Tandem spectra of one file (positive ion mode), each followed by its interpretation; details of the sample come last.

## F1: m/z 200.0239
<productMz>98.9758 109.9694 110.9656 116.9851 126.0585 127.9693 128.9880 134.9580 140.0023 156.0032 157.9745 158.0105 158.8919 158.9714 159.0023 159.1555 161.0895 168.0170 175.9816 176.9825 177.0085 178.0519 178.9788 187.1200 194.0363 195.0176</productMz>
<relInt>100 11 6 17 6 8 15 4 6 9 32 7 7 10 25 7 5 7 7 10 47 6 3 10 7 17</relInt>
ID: Probably not a sample metabolite as such: calcium adduct ion, CaC6H10NO4+. This scan alone may not settle the call. Confidence 0.94. Observed at 3.8 min.

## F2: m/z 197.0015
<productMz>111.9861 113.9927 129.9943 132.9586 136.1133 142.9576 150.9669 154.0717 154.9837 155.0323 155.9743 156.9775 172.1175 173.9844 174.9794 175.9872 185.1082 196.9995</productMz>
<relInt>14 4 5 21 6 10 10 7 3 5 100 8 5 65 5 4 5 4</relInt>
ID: Likely inorganic or metal-containing ion. Confidence 0.80. Observed at 3.6 min.

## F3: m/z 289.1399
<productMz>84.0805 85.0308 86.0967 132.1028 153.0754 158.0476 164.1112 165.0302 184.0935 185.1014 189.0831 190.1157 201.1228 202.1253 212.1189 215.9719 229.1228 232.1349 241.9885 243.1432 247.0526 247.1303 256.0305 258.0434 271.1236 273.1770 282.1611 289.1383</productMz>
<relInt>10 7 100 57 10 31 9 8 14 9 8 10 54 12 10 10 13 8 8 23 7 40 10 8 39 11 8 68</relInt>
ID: Likely formula C12H20N2O6 ([M+H]+, ion C12H21N2O6+). Confidence 0.75. Observed at 3.8 min.
Peak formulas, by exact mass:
  84.0805 C5H10N+
  86.0967 C5H12N+
  132.1028 C6H14NO2+
  153.0754 C5H13O5+
  158.0476 C9H6N2O+•
  201.1228 C9H17N2O3+ (loss of C3H4O3)
  289.1383 C12H21N2O6+ (precursor)

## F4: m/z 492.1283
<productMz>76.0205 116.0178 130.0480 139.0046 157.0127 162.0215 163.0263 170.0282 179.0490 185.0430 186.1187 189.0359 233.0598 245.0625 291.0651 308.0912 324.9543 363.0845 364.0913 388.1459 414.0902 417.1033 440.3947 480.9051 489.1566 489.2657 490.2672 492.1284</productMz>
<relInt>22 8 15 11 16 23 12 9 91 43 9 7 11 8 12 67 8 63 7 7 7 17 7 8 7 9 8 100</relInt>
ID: Best ion formula, uncertain: C18H26N3O11S+. Likely class: Carboxylic acids and derivatives. Confidence 0.55. Observed at 3.7 min.
Peak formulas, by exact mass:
  157.0127 C6H5O5+
  162.0215 C5H8NO3S+
  163.0263 C8H5NO3+•
  185.0430 C6H7N3O4+•
  189.0359 C2H9N2O8+
  291.0651 C10H15N2O6S+
  308.0912 C10H18N3O6S+
  363.0845 C13H19N2O8S+
  364.0913 C10H22NO11S+
  492.1284 C18H26N3O11S+ (precursor)

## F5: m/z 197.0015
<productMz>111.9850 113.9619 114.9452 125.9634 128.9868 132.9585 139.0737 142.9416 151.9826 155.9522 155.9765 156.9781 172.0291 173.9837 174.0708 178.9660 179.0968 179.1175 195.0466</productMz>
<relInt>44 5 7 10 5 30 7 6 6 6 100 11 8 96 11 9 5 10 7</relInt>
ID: Likely inorganic or metal-containing ion. Confidence 0.80. Observed at 3.8 min.

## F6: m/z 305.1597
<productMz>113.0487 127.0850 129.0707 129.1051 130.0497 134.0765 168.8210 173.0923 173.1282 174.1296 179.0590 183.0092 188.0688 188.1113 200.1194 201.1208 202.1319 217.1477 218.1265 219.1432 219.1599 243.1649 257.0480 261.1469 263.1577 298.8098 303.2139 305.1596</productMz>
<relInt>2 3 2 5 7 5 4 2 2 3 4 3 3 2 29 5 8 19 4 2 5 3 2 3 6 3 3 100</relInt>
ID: Precursor loses C3H2O3 to 219.1599. Fragments with one fitting formula: 173.0923 C7H13N2O3+, 130.0497 C5H8NO3+, 129.0707 C10H9+. Formula: undetermined. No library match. Observed at 3.6 min.

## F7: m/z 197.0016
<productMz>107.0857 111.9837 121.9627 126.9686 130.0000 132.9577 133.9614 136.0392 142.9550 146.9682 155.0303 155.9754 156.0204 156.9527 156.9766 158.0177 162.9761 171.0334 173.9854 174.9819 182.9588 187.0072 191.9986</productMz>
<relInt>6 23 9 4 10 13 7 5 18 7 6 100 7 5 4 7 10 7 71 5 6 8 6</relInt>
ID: Likely inorganic or metal-containing ion. Confidence 0.80. Observed at 3.8 min.

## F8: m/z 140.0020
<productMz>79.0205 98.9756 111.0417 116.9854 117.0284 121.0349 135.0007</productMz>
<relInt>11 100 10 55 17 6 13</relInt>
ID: Likely inorganic or metal-containing ion. Confidence 0.80. Observed at 3.8 min.

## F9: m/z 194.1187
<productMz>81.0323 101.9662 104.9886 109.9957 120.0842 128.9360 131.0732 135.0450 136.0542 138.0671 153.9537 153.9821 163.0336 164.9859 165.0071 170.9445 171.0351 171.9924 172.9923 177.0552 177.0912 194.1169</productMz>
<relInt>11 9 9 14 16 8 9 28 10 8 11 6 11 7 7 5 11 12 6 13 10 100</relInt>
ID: The ion is C11H16NO2+. This scan alone may not settle the call. Observed at 3.8 min.

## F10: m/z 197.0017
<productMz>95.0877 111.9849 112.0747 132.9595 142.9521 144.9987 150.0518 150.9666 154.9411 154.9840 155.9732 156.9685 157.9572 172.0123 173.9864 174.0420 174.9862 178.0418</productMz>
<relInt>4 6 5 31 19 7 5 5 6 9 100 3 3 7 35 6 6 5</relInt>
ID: Likely inorganic or metal-containing ion. Confidence 0.80. Observed at 3.8 min.

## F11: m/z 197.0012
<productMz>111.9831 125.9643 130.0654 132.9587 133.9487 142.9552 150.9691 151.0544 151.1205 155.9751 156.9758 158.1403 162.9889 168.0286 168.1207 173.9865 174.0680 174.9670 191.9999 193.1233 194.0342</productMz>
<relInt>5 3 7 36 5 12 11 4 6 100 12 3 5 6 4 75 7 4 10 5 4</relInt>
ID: Likely inorganic or metal-containing ion. Confidence 0.80. Observed at 3.6 min.

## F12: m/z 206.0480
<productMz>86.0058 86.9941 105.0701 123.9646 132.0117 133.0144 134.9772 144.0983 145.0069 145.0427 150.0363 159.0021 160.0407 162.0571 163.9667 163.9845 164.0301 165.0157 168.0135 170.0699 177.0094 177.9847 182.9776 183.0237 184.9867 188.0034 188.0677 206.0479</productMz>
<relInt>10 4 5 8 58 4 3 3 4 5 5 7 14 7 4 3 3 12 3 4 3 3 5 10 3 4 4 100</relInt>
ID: Tentatively Telmesteine, CCOC(=O)N1CSCC1C(=O)O (C7H11NO4S, [M+H]+). Likely class: Carboxylic acids and derivatives. Confidence 0.56. Observed at 3.6 min.
Chance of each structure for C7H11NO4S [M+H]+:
  Telmesteine, CCOC(=O)N1CSCC1C(=O)O: 0.56
  2-ethoxycarbonyl-1,3-thiazolidine-4-carboxylic acid, CCOC(=O)C1NC(C(=O)O)CS1: 0.07
  4-ethoxycarbonyl-1,3-thiazolidine-2-carboxylic acid, CCOC(=O)C1CSC(C(=O)O)N1: 0.05
  other: 0.32
Peak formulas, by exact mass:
  86.0058 C3H4NS+
  132.0117 C4H6NO2S+ (loss of C3H6O2)
  206.0479 C7H12NO4S+ (precursor)

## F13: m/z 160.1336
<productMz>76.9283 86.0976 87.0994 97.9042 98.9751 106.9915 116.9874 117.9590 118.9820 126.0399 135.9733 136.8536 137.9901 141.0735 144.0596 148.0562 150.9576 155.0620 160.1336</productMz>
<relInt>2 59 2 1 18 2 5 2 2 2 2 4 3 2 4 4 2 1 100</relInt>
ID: Best ion formula, uncertain: C8H18NO2+. This spectrum alone may not be enough to confirm it. Observed at 3.7 min.

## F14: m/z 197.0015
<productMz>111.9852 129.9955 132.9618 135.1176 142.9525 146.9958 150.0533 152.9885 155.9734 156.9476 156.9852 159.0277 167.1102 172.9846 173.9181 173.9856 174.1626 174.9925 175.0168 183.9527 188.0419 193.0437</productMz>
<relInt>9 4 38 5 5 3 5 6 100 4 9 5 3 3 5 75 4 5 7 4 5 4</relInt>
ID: Likely inorganic or metal-containing ion. Confidence 0.80. Observed at 3.5 min.

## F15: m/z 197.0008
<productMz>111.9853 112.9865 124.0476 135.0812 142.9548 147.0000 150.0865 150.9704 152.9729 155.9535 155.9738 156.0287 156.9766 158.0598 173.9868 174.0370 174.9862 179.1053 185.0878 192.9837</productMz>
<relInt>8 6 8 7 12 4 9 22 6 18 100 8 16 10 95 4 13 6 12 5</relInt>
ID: Likely inorganic or metal-containing ion. Confidence 0.80. Observed at 3.7 min.

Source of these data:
Sample origin: Mus musculus
MS platform: Bruker impact HD (Q-TOF)
Study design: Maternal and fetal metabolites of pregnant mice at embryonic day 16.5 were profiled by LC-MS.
Time: embryonic day 16.5
Data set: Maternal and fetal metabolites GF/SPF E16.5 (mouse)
Keywords: Fetomaternal, Germ-Free, Pregnancy, Microbiome
